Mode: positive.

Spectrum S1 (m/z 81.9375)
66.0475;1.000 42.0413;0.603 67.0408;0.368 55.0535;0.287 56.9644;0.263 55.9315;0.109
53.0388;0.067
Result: No confident match or formula.

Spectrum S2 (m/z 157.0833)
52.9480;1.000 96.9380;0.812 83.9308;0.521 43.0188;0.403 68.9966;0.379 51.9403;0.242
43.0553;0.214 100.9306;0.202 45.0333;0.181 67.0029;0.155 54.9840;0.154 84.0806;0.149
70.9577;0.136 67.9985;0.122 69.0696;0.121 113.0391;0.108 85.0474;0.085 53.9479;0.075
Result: Small ions: 84.0806 C5H10N+, 45.0333 C2H5O+.

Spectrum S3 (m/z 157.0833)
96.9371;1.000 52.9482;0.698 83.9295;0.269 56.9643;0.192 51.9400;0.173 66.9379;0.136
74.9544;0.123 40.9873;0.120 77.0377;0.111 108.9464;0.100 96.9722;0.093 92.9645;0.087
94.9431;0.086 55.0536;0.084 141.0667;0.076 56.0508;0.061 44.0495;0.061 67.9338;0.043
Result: Reads as inorganic or metal-containing ion. Confidence 0.80.

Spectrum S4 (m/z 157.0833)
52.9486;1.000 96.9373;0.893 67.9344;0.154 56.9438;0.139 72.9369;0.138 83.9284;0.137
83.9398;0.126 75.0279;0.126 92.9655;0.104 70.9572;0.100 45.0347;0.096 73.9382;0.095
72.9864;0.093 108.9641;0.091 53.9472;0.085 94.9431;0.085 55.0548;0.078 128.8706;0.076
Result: Reads as inorganic or metal-containing ion. Confidence 0.80.

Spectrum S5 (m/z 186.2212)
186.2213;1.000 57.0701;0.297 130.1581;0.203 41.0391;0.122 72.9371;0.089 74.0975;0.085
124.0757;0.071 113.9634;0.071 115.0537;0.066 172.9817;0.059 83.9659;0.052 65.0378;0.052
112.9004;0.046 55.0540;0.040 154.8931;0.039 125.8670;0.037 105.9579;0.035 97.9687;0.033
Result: The ion is C12H28N+.

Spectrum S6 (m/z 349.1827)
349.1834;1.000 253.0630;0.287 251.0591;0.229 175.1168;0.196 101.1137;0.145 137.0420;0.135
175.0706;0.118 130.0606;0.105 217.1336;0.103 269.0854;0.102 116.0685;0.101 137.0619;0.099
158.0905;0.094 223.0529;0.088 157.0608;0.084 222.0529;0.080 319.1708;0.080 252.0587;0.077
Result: Mass differences fit CH2O to 319.1708. Small ions: 157.0608 C6H9N2O3+.

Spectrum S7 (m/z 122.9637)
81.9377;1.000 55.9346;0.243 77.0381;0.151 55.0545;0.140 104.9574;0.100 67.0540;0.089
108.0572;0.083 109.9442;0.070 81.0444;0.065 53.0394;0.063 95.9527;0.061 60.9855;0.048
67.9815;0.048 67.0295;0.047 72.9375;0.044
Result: Reads as inorganic or metal-containing ion. Confidence 0.80.

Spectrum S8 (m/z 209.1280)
209.1281;1.000(C11H17N2O2+ (precursor)) 153.1374;0.885(C9H17N2+ loss of C2O2) 124.1104;0.685 152.0585;0.609(C7H8N2O2+•) 96.0444;0.418(C5H6NO+) 79.0548;0.356(C6H7+)
150.0537;0.351(C8H8NO2+ loss of C3H9N) 125.0708;0.348(C6H9N2O+ loss of C5H8O) 68.0500;0.320(C4H6N+) 43.0189;0.277 126.1253;0.274 84.0799;0.216(C5H10N+)
188.9046;0.214 163.1207;0.210 97.0633;0.191 136.1101;0.177 123.0545;0.171(C6H7N2O+ loss of C5H10O) 181.1337;0.169(C10H17N2O+ loss of CO)
Result: Ion formula probably C11H17N2O2+. Confidence 0.53.

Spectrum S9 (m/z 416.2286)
251.1489;1.000(C12H19N4O2+) 303.1450;0.752(C15H19N4O3+) 166.0607;0.499(C7H8N3O2+) 110.0703;0.470(C5H8N3+) 234.1225;0.377(C12H16N3O2+) 223.1548;0.237(C11H19N4O+)
156.0752;0.169 416.2289;0.127(C21H30N5O4+ (precursor)) 269.1588;0.087 347.8544;0.084 315.0338;0.080 72.0794;0.078
116.0714;0.074 347.3271;0.072 178.1314;0.071 271.1722;0.066 120.0823;0.066 304.1444;0.063(C19H18N3O+)
Result: Tentatively CC(C)CC(N)C(=O)NC(Cc1cnc[nH]1)C(=O)NC(Cc1ccccc1)C(=O)O or a related isomer (C21H29N5O4, [M+H]+). Confidence 0.51.
Candidates for C21H29N5O4 [M+H]+, with the chance of each: CC(C)CC(N)C(=O)NC(Cc1cnc[nH]1)C(=O)NC(Cc1ccccc1)C(=O)O: 0.51 | CCC(C)C(N)C(=O)NC(Cc1cnc[nH]1)C(=O)NC(Cc1ccccc1)C(=O)O: 0.06 | other: 0.43

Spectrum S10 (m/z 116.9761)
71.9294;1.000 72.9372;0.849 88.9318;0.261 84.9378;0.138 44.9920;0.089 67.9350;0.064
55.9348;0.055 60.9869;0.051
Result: Reads as inorganic or metal-containing ion. Confidence 0.80.

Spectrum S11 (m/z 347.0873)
251.0569;1.000(C15H9NO3+•) 222.0542;0.130(C14H8NO2+) 347.0872;0.112(C16H15N2O7+ (precursor)) 297.0506;0.070(C15H9N2O5+ loss of CH6O2) 252.0585;0.050
Result: Tentatively COC(=O)c1c(C)nc(CO)c(C(=O)O)c1-c1ccccc1[N+](=O)[O-] or a related isomer (C16H14N2O7, [M+H]+). Class: Benzene and substituted derivatives. Confidence 0.52.
Candidates for C16H14N2O7 [M+H]+, with the chance of each: COC(=O)c1c(C)nc(CO)c(C(=O)O)c1-c1ccccc1[N+](=O)[O-]: 0.35 | COC(=O)c1c(C)nc(CO)c(C(=O)O)c1-c1cccc([N+](=O)[O-])c1 (in silico): 0.04 | other: 0.61

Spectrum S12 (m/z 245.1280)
70.0655;1.000(C4H8N+) 120.0805;0.807(C8H10N+) 154.0727;0.601(C7H10N2O2+•) 170.0587;0.331(C11H8NO+ loss of C3H9NO) 139.8653;0.252 245.1300;0.214(C14H17N2O2+ (precursor))
125.0742;0.185 184.8632;0.181 144.9024;0.130 86.0953;0.120(C5H12N+) 97.0626;0.120 173.1134;0.118
170.8648;0.109 126.8716;0.095 100.9898;0.092 91.0532;0.091(C7H7+) 142.0633;0.089 168.8696;0.084
Result: Tentatively cyclo(L-Phe-D-Pro), O=C1NC(Cc2ccccc2)C(=O)N2CCCC12 or a related isomer (C14H16N2O2, [M+H]+). Confidence 0.56.
Candidates for C14H16N2O2 [M+H]+, with the chance of each: cyclo(L-Phe-D-Pro), O=C1NC(Cc2ccccc2)C(=O)N2CCCC12: 0.56 | other: 0.44

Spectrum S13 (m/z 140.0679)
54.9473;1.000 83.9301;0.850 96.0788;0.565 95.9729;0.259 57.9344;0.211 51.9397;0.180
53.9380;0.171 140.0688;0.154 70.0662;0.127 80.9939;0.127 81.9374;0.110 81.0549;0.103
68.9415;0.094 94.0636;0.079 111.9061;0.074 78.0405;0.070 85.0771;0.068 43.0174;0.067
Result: Ion formula probably C5H11NNaO2+. This spectrum alone may not be enough to confirm it. Some main peaks are unassigned, so the spectrum may be mixed.

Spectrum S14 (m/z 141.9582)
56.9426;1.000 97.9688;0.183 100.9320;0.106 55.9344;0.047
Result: Reads as inorganic or metal-containing ion. Confidence 0.80.

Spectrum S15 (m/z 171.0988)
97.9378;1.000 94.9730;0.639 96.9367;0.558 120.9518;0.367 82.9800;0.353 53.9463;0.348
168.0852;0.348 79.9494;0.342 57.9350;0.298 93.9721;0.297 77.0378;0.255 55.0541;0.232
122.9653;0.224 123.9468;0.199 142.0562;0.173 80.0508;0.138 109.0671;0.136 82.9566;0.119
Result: Unassigned.

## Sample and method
Organism: Homo sapiens
MS platform: 6545 Q-TOF LC/MS
Dataset: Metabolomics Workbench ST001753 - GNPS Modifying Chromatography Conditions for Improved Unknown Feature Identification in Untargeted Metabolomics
Keywords: GNPS
Repository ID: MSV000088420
